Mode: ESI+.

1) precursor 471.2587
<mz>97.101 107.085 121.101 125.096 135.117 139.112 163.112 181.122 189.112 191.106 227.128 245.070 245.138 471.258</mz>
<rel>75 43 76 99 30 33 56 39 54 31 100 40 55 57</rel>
<ion>"C7H13+" "C8H11+" "C9H13+" "C8H13O+" "C10H15+" "C9H15O+" "C11H15O+" "C11H17O2+" "C9H17O4+" "C12H15O2+" "C12H19O4+" "" "C12H21O5+" "C24H39O9+ precursor"</ion>
Result: Ion C24H39O9+, likely [M+H]+ of C24H38O9; structure open. Elutes at 4.7 min.

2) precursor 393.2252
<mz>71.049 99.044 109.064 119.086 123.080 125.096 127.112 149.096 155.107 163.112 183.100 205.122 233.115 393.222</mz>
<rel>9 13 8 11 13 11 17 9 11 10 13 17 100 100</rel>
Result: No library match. Formula: undetermined. Fragments with one fitting formula: 163.112 C11H15O+, 155.107 C9H15O2+, 149.096 C10H13O+, 127.112 C8H15O+, 125.096 C8H13O+, 123.080 C8H11O+, 119.086 C9H11+, 109.064 C7H9O+, 99.044 C5H7O2+, 71.049 C4H7O+. Elutes at 4.7 min.

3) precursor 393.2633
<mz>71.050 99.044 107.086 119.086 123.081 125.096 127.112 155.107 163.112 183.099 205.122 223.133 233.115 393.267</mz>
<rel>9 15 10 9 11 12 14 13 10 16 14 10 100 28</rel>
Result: The ion is C23H37O5+. Elutes at 4.7 min.

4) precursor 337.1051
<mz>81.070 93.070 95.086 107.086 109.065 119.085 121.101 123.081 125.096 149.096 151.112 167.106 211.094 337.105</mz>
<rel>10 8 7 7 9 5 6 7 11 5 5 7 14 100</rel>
<ion>"C6H9+" "C7H9+" "C7H11+" "C8H11+" "C7H9O+" "C9H11+" "C9H13+" "C8H11O+" "C8H13O+" "C10H13O+" "C10H15O+" "C10H15O2+" "" "C18H18NaO5+ precursor"</ion>
Result: Ion formula probably C18H18NaO5+. Elutes at 4.7 min.

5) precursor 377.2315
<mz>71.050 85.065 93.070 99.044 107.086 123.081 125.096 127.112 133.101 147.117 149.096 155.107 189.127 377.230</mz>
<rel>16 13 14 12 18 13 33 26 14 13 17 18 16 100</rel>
<ion>"C4H7O+" "C5H9O+" "C7H9+" "C5H7O2+" "C8H11+" "C8H11O+" "C8H13O+" "C8H15O+" "C10H13+" "C11H15+" "C10H13O+" "C9H15O2+" "C13H17O+" "C22H33O5+ precursor"</ion>
Result: Ion formula probably C22H33O5+. Elutes at 4.7 min.

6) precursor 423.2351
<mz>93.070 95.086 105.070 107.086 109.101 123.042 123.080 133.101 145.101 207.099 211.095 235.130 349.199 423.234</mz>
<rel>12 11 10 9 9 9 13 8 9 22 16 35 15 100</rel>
<ion>"C7H9+" "C7H11+" "C8H9+" "C8H11+" "C8H13+" "C5H8NaO2+" "C8H11O+" "C10H13+" "C11H13+" "C10H16NaO3+" "C9H16NaO4+" "C12H20NaO3+" "C18H30NaO5+ loss of C3H6O2" "C21H36NaO7+ precursor"</ion>
Result: Ion C21H36NaO7+, likely [M+Na]+ of C21H36O7; structure open. Elutes at 4.7 min.

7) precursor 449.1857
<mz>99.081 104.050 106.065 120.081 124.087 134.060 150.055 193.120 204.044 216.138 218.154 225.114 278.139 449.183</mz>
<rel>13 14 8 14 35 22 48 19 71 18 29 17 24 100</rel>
<ion>"C6H11O+" "C7H6N+" "C7H8N+" "C8H10N+" "C6H10N3+" "C8H8NO+" "C8H8NO2+" "" "" "C14H18NO+" "C14H20NO+" "C13H13N4+" "C15H20NO4+" "C21H29N4O5S+ precursor"</ion>
Result: Ion C21H29N4O5S+, likely [M+H]+ of C21H28N4O5S; structure open. Elutes at 4.7 min.
Structure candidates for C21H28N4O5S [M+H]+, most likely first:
- CCCCCC(=O)CC(Nc1ccc(S(=O)(=O)Nc2nc(C)cc(C)n2)cc1)C(=O)O (in silico): 0.11
- not listed: 0.89

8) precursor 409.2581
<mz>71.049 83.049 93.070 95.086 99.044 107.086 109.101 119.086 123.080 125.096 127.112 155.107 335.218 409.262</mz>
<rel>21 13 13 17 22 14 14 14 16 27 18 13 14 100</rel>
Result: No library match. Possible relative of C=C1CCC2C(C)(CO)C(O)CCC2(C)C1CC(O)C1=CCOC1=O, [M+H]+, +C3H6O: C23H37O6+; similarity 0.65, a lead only. Candidate ion formulas, none certain: C23H37O6+, score 0.80. Assuming C23H37O6+: assigned ions: 155.107 C9H15O2+, 127.112 C8H15O+, 125.096 C8H13O+, 123.080 C8H11O+, 119.086 C9H11+, 109.101 C8H13+, 107.086 C8H11+, 99.044 C5H7O2+, 95.086 C7H11+, 93.070 C7H9+, 83.049 C5H7O+, 71.049 C4H7O+. Elutes at 4.7 min.

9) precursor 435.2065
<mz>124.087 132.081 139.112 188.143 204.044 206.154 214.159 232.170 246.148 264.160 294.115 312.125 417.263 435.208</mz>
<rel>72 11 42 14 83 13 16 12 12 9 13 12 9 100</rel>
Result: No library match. Candidate ion formulas, none certain: C21H31N4O4S+, score 0.30. Fragments with one fitting formula: 139.112 C9H15O+, 132.081 C9H10N+, 124.087 C6H10N3+. Elutes at 4.7 min.

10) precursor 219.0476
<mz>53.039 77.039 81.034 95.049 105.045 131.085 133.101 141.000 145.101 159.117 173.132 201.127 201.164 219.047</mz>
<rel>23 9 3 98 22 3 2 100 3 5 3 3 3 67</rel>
<ion>"C4H5+" "C6H5+ phenyl" "" "C6H7O+" "" "" "" "C6H5O2S+ loss of C6H6" "" "" "" "" "" "C12H11O2S+ precursor"</ion>
Result: [M+H]+ of C12H10O2S, probably Diphenylsulfone, O=S(=O)(c1ccccc1)c1ccccc1. Likely class: Benzene and substituted derivatives. Elutes at 4.8 min.
Structure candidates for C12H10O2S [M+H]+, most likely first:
- Diphenylsulfone, O=S(=O)(c1ccccc1)c1ccccc1: 0.88
- not listed: 0.12

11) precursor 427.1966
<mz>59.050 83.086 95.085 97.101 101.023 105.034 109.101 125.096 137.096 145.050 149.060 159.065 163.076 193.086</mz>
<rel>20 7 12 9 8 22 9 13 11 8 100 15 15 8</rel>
<ion>"C3H7O+" "C6H11+" "C7H11+" "C7H13+" "C4H5O3+" "C7H5O+" "C8H13+" "C8H13O+" "C9H13O+" "C6H9O4+" "C9H9O2+" "C7H11O4+" "C10H11O2+" "C11H13O3+"</ion>
Result: Ion formula probably C21H31O9+. This ion alone may not settle the call. Elutes at 4.8 min.

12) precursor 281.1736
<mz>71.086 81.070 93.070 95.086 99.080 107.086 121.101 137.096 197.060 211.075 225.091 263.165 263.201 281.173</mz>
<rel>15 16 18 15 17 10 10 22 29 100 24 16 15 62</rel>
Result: Ion formula probably C16H25O4+. Elutes at 4.8 min.

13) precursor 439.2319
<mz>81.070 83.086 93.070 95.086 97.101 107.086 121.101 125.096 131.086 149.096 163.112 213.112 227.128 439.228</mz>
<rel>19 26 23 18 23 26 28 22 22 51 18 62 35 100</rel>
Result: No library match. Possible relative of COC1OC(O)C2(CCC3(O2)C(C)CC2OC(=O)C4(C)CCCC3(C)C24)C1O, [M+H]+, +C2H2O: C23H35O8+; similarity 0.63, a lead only. Candidate ion formulas, none certain: C23H35O8+, score 0.56. Assuming C23H35O8+: fragments: 227.128 C12H19O4+, 213.112 C11H17O4+, 163.112 C11H15O+, 149.096 C10H13O+, 131.086 C10H11+, 125.096 C8H13O+, 121.101 C9H13+, 107.086 C8H11+, 97.101 C7H13+, 95.086 C7H11+, 93.070 C7H9+, 83.086 C6H11+, 81.070 C6H9+. Elutes at 4.8 min.

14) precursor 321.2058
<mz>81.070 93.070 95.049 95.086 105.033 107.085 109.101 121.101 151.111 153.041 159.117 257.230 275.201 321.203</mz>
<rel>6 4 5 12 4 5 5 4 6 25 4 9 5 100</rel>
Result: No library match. Formula: undetermined. Losses from the precursor: CH2O2 to 275.201. Fragments with one fitting formula: 159.117 C12H15+, 151.111 C10H15O+, 121.101 C9H13+, 109.101 C8H13+, 107.085 C8H11+, 95.086 C7H11+, 95.049 C6H7O+, 93.070 C7H9+, 81.070 C6H9+. Elutes at 4.8 min.

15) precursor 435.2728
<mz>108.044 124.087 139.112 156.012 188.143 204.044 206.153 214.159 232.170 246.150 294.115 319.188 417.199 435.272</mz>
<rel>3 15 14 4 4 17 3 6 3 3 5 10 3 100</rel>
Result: Ion formula probably C23H40NaO6+. This ion alone may not settle the call. Elutes at 4.8 min.

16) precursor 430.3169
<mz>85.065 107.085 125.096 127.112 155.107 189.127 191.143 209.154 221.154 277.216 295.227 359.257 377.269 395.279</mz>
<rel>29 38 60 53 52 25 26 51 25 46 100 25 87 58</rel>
<ion>"C5H9O+" "C8H11+" "C8H13O+" "C8H15O+" "C9H15O2+" "C13H17O+" "C13H19O+" "C13H21O2+" "C14H21O2+" "" "C18H31O3+" "C23H35O3+ loss of H9NO3" "C23H37O4+ loss of 2 H2O + NH3" "C23H39O5+ loss of H2O + NH3"</ion>
Result: Ion C23H44NO6+, likely [M+NH4]+ of C23H40O6; structure open. A better scan would help confirm this. Elutes at 4.9 min.

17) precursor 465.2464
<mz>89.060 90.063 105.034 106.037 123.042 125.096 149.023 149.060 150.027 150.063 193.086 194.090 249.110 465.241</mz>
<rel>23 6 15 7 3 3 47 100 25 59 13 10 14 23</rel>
<ion>"C4H9O2+" "" "C7H5O+" "" "" "" "C8H5O3+" "C9H9O2+" "" "" "C11H13O3+" "" "C12H18NaO4+" "C23H38NaO8+ precursor"</ion>
Result: Ion C23H38NaO8+, likely [M+Na]+ of C23H38O8; structure open. A better scan would help confirm this. Elutes at 4.9 min.

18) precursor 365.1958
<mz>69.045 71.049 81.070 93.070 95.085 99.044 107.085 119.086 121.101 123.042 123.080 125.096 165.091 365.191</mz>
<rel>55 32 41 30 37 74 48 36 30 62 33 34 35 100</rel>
<ion>"" "C4H7O+" "C6H9+" "C7H9+" "C7H11+" "C5H7O2+" "C8H11+" "C9H11+" "C9H13+" "" "C8H11O+" "C8H13O+" "C10H13O2+" ""</ion>
Result: Ion formula probably C20H29O6+. This ion alone may not settle the call. Elutes at 4.9 min.

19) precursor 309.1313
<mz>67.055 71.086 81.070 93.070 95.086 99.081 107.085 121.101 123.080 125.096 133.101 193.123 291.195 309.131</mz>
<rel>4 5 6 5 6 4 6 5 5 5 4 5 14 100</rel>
<ion>"C5H7+" "C5H11+" "C6H9+" "C7H9+" "C7H11+" "C6H11O+" "C8H11+" "C9H13+" "C8H11O+" "C8H13O+" "C10H13+" "C12H17O2+" "" "C14H22NaO6+ precursor"</ion>
Result: Ion formula probably C14H22NaO6+. Elutes at 4.9 min.

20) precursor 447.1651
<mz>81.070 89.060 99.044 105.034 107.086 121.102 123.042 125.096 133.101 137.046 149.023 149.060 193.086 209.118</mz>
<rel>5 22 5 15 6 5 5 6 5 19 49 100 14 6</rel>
<ion>"C6H9+" "C4H9O2+" "C5H7O2+" "C7H5O+" "C8H11+" "C9H13+" "" "C8H13O+" "C10H13+" "" "C8H5O3+" "C9H9O2+" "C11H13O3+" "C12H17O3+"</ion>
Result: Ion C23H27O9+, likely [M+H]+ of C23H26O9; structure open. Likely class: Benzene and substituted derivatives. A better scan would help confirm this. Elutes at 4.9 min.

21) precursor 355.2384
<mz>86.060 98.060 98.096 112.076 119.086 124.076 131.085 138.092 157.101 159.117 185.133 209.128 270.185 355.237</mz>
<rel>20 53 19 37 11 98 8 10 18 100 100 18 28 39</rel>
<ion>"C4H8NO+" "C5H8NO+" "C6H12N+" "C6H10NO+" "C9H11+" "C7H10NO+" "C10H11+" "C8H12NO+" "C12H13+" "C12H15+" "C14H17+" "C11H17N2O2+" "C18H24NO+ loss of C4H7NO" "C22H31N2O2+ precursor"</ion>
Result: Ion formula probably C22H31N2O2+. A better scan would help confirm this. Elutes at 4.9 min.

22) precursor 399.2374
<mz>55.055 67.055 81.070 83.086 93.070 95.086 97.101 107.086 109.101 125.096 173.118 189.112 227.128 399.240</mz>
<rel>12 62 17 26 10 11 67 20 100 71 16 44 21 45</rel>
<ion>"C4H7+" "C5H7+" "C6H9+" "C6H11+" "C7H9+" "C7H11+" "C7H13+" "C8H11+" "C8H13+" "C8H13O+" "C9H17O3+" "C9H17O4+" "C12H19O4+" "C21H35O7+ precursor"</ion>
Result: Ion C21H35O7+, likely [M+H]+ of C21H34O7; structure open. A better scan would help confirm this. Elutes at 5.0 min.

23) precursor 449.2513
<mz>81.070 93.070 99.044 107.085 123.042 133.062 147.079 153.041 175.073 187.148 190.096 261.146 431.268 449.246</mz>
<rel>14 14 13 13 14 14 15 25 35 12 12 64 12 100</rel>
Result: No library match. Formula: undetermined. Fragments with one fitting formula: 107.085 C8H11+, 99.044 C5H7O2+, 93.070 C7H9+, 81.070 C6H9+. Elutes at 5.0 min.

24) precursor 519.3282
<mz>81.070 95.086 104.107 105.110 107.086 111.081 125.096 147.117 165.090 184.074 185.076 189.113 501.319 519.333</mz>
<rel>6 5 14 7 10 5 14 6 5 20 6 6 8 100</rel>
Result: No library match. Formula: undetermined. Fragments with one fitting formula: 147.117 C11H15+, 125.096 C8H13O+, 111.081 C7H11O+, 107.086 C8H11+, 104.107 C5H14NO+, 95.086 C7H11+, 81.070 C6H9+. Often a marker: 104.107 (choline); isomers are possible. Elutes at 5.0 min.

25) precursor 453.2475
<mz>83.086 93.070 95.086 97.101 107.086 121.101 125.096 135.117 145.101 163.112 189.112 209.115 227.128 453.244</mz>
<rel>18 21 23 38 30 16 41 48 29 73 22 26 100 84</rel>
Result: Possibly a dimer of the ion at 227.128. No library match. Candidate ion formulas, none certain: C24H37O8+, score 0.53. Assuming C24H37O8+: peaks explained: 227.128 C12H19O4+, 189.112 C9H17O4+, 163.112 C11H15O+, 145.101 C11H13+, 135.117 C10H15+, 125.096 C8H13O+, 121.101 C9H13+, 107.086 C8H11+, 97.101 C7H13+, 95.086 C7H11+, 93.070 C7H9+, 83.086 C6H11+. Elutes at 5.0 min.

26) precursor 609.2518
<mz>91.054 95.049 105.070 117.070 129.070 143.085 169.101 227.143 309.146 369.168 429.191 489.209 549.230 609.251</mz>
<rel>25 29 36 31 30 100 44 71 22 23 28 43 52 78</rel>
<ion>"C7H7+" "C6H7O+" "C8H9+" "C9H9+" "C10H9+" "C11H11+" "C13H13+" "C16H19O+" "C18H22NaO3+" "C20H26NaO5+" "" "C24H34NaO9+" "C26H38NaO11+ loss of C2H4O2" "C28H42NaO13+ precursor"</ion>
Result: Ion C28H42NaO13+, likely [M+Na]+ of C28H42O13; structure open. Elutes at 5.0 min.

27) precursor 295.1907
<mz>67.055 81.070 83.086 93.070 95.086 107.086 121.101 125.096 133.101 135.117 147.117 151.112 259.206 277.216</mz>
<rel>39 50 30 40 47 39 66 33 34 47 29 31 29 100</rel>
<ion>"C5H7+" "C6H9+" "C6H11+" "C7H9+" "C7H11+" "C8H11+" "C9H13+" "C8H13O+" "C10H13+" "C10H15+" "C11H15+" "C10H15O+" "" ""</ion>
Result: The ion is C17H27O4+. Elutes at 5.1 min.

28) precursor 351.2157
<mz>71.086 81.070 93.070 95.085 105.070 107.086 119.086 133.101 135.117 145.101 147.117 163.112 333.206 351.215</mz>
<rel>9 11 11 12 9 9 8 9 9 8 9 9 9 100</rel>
<ion>"C5H11+" "C6H9+" "C7H9+" "C7H11+" "C8H9+" "C8H11+" "C9H11+" "C10H13+" "C10H15+" "C11H13+" "C11H15+" "C11H15O+" "" "C18H32NaO5+ precursor"</ion>
Result: Ion formula probably C18H32NaO5+. Elutes at 5.1 min.

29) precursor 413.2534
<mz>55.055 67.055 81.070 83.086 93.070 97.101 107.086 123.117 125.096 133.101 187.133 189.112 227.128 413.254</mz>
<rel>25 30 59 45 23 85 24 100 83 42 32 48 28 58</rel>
<ion>"C4H7+" "C5H7+" "C6H9+" "C6H11+" "C7H9+" "C7H13+" "C8H11+" "C9H15+" "C8H13O+" "C10H13+" "C10H19O3+" "C9H17O4+" "C12H19O4+" "C22H37O7+ precursor"</ion>
Result: Ion formula probably C22H37O7+. Elutes at 5.1 min.

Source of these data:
Source given for the study: environmental samples
Acquired on: Q Exactive
Preparation in this study: Extraction in 7:3 MeOH:water (bulk) or 9:1 ethanol:water (swabs), Oasis HLB SPE, Vanquish UHPLC Kinetex C18, Q Exactive positive-mode DDA.
Method: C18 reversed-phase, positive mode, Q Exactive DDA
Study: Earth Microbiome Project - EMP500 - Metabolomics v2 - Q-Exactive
